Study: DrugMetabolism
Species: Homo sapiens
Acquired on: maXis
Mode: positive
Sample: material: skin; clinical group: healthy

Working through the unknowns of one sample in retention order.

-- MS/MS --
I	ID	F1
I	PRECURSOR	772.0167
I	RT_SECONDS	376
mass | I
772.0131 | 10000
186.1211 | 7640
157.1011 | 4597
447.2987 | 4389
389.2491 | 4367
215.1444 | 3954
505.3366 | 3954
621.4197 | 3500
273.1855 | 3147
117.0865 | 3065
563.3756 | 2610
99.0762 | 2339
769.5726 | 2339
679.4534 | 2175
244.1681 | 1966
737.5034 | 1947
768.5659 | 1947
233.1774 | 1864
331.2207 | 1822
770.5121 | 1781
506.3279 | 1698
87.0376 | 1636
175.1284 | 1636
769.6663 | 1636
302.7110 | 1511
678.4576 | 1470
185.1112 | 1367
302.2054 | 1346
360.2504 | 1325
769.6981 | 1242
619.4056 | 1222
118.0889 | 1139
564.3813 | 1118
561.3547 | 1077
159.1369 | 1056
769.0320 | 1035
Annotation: Small ions: 157.1011 C12H13+.

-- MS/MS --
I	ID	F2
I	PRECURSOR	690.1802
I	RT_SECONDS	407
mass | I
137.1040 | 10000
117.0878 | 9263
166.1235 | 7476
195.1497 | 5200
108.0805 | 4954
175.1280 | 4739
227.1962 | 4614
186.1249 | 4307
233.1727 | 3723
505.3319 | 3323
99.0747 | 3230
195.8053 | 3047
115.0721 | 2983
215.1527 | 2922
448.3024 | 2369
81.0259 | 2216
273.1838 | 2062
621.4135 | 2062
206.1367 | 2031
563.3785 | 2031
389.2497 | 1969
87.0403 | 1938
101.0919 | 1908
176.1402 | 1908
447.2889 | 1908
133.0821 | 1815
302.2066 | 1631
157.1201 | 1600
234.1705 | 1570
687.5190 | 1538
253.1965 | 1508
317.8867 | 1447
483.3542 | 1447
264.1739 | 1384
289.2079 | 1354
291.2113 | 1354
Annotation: Small ions: 166.1235 C10H16NO+, 108.0805 C7H10N+.

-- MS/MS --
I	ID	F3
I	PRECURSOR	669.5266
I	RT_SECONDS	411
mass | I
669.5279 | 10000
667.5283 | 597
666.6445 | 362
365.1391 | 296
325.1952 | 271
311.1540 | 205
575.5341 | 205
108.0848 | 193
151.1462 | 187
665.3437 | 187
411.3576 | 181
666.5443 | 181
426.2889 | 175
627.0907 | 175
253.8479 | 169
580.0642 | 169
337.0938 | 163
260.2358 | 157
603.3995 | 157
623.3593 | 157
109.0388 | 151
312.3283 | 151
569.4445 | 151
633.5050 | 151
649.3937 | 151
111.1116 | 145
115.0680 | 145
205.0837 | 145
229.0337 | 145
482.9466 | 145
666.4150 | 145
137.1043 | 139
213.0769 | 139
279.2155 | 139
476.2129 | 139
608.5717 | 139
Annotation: Mass differences fit 2 H2O to 633.5050.
